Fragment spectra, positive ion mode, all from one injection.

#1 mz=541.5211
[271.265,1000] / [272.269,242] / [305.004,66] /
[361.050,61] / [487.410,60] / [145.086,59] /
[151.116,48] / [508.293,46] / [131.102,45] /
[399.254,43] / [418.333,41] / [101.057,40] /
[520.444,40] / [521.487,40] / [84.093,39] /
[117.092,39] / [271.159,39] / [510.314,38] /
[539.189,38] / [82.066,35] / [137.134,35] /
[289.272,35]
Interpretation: Tentative composition C34H69O4+. Estimated probability 0.83. Eluted at 11.7 min.
Peak formulas, by exact mass: 145.086 C7H13O3+ | 271.265 C17H35O2+

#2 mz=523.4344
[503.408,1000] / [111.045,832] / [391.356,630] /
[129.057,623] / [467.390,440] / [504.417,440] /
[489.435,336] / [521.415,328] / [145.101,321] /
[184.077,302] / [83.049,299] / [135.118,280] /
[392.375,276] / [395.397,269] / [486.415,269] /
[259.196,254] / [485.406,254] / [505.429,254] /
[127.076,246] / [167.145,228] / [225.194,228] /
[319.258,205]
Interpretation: Small ions: 135.118 C10H15+, 111.045 C6H7O2+. No confident formula. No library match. Eluted at 10.6 min.

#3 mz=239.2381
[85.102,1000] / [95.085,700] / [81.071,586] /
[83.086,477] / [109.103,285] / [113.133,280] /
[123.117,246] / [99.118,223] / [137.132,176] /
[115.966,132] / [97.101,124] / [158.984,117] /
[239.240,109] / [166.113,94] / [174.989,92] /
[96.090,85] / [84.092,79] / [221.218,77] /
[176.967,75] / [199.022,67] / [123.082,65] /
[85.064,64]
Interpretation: Tentative composition C16H31O+. Possibly formed in the source. Estimated probability 0.59. Eluted at 10.1 min.
Peak formulas, by exact mass: 81.071 C6H9+ | 83.086 C6H11+ | 85.064 C5H9O+ | 85.102 C6H13+ | 95.085 C7H11+ | 97.101 C7H13+ | 99.118 C7H15+ | 113.133 C8H17+ | 123.117 C9H15+ | 137.132 C10H17+ | 239.240 C16H31O+ precursor

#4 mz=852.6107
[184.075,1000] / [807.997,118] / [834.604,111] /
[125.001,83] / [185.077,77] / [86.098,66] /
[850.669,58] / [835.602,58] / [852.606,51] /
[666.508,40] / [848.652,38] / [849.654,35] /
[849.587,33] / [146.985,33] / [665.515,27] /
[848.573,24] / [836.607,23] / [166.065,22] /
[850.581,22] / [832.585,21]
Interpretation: Likely formula C48H86NO9P ([M+H]+, ion C48H87NO9P+). Estimated probability 0.81. Eluted at 12.5 min.
Peak formulas, by exact mass: 86.098 C5H12N+ | 125.001 C2H6O4P+ | 184.075 C5H15NO4P+ | 666.508 C35H73NO8P+ | 834.604 C48H85NO8P+ (H2O lost) | 852.606 C48H87NO9P+ precursor

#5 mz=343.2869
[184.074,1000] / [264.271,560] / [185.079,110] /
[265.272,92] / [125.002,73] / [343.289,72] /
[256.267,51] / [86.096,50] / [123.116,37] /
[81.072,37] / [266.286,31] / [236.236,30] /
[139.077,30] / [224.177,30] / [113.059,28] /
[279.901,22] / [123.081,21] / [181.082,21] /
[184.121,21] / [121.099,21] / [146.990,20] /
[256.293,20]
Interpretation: Small ions: 86.096 C5H12N+. Formula candidates: C21H35N4+ (score 0.10, explains 45%). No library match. Eluted at 12.4 min.

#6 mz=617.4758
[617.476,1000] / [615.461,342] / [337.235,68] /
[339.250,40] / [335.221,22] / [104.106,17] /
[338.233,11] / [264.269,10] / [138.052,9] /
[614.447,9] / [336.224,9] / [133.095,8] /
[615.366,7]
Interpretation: Tentative composition C36H66NaO6+. This scan alone may not settle the call. Eluted at 11.0 min.

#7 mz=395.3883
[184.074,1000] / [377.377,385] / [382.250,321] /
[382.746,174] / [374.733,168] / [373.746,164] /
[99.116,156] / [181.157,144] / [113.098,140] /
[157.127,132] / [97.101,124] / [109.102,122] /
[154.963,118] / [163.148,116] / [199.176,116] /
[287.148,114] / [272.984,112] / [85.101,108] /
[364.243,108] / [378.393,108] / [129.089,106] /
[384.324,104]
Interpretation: Neutral losses: H2O to 377.377. Small ions: 113.098 C7H13O+, 109.102 C8H13+, 99.116 C7H15+, 97.101 C7H13+, 85.101 C6H13+. No confident formula. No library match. Eluted at 11.7 min.

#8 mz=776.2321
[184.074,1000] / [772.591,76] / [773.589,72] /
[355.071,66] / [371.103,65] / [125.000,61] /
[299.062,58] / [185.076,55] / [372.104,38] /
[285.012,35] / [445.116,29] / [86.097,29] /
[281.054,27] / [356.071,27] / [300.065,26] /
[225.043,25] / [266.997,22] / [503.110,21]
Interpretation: Reads as siloxane background ion. This scan alone may not settle the call. Estimated probability 0.93. Eluted at 12.7 min.

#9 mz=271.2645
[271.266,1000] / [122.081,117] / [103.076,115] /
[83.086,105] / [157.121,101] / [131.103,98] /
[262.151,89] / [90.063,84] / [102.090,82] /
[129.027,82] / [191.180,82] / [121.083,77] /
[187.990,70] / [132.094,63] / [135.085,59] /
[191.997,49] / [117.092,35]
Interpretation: Tentative composition C17H35O2+. This scan alone may not settle the call. Eluted at 10.6 min.

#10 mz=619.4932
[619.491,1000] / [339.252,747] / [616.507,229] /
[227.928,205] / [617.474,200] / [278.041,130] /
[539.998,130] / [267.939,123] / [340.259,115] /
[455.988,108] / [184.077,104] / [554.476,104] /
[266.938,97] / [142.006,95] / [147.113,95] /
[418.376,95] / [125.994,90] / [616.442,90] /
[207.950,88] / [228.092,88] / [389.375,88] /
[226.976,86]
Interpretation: Tentative composition C36H68NaO6+. This scan alone may not settle the call. Eluted at 12.1 min.

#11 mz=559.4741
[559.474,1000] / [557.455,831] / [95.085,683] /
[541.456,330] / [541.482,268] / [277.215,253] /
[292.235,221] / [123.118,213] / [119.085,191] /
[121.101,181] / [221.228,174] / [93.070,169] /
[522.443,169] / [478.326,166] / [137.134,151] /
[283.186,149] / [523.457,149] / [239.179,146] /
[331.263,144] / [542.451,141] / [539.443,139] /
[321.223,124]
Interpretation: Tentative composition C36H63O4+. This scan alone may not settle the call. Eluted at 10.9 min.

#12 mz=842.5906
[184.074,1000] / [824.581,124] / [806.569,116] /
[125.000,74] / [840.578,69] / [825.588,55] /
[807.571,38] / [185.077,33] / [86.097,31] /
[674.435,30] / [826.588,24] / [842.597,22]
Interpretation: Likely the lipid PC 38:4;O2 (C46H84NO10P, [M+H]+). Estimated probability 0.75. Eluted at 10.8 min.
Peak formulas, by exact mass: 125.000 C2H6O4P+ | 184.074 C5H15NO4P+ | 806.569 C46H81NO8P+ (2 H2O lost) | 824.581 C46H83NO9P+ (H2O lost) | 842.597 C46H85NO10P+ precursor

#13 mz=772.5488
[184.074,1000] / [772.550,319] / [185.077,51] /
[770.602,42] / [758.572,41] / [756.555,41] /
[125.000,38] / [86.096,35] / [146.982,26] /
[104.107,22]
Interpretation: Likely the lipid PC 34:3;O (C42H78NO9P, [M+H]+). Estimated probability 0.85. Eluted at 11.4 min.
Peak formulas, by exact mass: 184.074 C5H15NO4P+ | 772.550 C42H79NO9P+ precursor

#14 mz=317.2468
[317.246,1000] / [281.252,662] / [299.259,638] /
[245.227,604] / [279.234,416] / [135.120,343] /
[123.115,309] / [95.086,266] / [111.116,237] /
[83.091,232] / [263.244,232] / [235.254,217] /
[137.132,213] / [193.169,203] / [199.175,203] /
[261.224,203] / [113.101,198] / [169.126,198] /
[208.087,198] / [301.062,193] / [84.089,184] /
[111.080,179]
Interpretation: Tentative composition C19H34NaO2+. This scan alone may not settle the call. Some main peaks are unassigned, so the spectrum may be mixed. Eluted at 11.2 min.

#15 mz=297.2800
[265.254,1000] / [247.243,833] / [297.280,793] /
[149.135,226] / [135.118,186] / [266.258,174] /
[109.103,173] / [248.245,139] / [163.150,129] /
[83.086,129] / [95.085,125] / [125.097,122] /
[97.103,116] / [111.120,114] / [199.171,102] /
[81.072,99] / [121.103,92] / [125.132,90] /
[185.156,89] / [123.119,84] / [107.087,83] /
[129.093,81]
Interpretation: Likely formula C19H36O2 ([M+H]+, ion C19H37O2+). Class: Fatty Acyls. Estimated probability 0.82. Eluted at 11.8 min.
Peak formulas, by exact mass: 83.086 C6H11+ | 95.085 C7H11+ | 109.103 C8H13+ | 123.119 C9H15+ | 125.097 C8H13O+ | 125.132 C9H17+ | 129.093 C7H13O2+ | 135.118 C10H15+ | 163.150 C12H19+ | 185.156 C11H21O2+ | 199.171 C12H23O2+ (C7H14 lost) | 247.243 C18H31+ (CH6O2 lost) | 265.254 C18H33O+ (CH4O lost) | 297.280 C19H37O2+ precursor

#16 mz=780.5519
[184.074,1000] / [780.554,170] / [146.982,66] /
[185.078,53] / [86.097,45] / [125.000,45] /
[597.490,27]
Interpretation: Likely formula C44H78NO8P ([M+H]+, ion C44H79NO8P+). This scan alone may not settle the call. Estimated probability 0.73. Eluted at 11.6 min.
Peak formulas, by exact mass: 86.097 C5H12N+ | 125.000 C2H6O4P+ | 184.074 C5H15NO4P+ | 780.554 C44H79NO8P+ precursor

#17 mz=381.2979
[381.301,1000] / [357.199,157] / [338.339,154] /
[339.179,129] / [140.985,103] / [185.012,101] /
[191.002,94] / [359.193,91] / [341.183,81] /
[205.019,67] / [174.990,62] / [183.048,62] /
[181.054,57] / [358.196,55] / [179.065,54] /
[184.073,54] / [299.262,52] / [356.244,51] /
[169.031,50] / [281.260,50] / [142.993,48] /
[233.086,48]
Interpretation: No confident formula. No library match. Eluted at 10.4 min.

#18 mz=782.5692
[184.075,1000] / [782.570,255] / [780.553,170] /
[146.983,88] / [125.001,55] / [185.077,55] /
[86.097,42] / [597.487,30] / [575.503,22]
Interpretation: Tentative composition C44H81NO8P+. Estimated probability 0.70. Eluted at 11.3 min.
Peak formulas, by exact mass: 86.097 C5H12N+ | 125.001 C2H6O4P+ | 184.075 C5H15NO4P+ | 782.570 C44H81NO8P+ precursor

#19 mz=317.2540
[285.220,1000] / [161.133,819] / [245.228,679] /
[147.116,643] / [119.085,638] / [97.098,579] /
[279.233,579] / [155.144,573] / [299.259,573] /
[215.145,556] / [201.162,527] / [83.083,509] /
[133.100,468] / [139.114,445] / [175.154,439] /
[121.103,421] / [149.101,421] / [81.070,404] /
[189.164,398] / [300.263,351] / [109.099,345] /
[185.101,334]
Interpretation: Small ions: 81.070 C6H9+. No confident formula. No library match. Eluted at 10.4 min.

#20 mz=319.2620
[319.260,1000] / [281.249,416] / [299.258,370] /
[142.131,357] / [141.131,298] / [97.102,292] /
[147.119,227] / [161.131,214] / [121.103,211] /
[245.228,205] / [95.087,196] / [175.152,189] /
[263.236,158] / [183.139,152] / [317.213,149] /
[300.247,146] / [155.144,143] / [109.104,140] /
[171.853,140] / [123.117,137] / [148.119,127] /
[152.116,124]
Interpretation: The ion is C19H36NaO2+. This ion alone may not settle the call. Eluted at 11.8 min.

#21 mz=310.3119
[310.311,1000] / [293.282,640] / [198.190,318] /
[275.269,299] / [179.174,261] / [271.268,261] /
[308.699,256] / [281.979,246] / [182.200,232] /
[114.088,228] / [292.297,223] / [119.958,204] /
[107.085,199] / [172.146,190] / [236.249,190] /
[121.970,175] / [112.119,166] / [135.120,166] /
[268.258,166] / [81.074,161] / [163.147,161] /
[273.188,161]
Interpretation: Tentative composition C20H40NO+. Some main peaks are unassigned, so the spectrum may be mixed. Eluted at 10.5 min.

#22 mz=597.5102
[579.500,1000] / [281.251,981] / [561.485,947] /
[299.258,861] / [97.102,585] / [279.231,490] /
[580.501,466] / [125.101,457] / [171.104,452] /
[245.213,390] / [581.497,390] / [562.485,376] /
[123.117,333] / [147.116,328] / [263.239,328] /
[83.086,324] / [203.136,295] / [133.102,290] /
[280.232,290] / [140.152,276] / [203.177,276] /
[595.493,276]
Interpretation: Tentative composition C36H69O6+. Eluted at 11.7 min.

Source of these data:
Source: Homo sapiens
Instrument: maXis 4G
Preparation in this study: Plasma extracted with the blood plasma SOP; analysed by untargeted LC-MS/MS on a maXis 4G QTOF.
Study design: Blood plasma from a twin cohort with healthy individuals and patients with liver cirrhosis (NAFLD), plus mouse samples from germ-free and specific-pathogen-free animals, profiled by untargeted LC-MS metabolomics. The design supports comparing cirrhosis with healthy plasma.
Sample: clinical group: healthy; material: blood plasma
Dataset: Nobel twin study blood plasma
Repository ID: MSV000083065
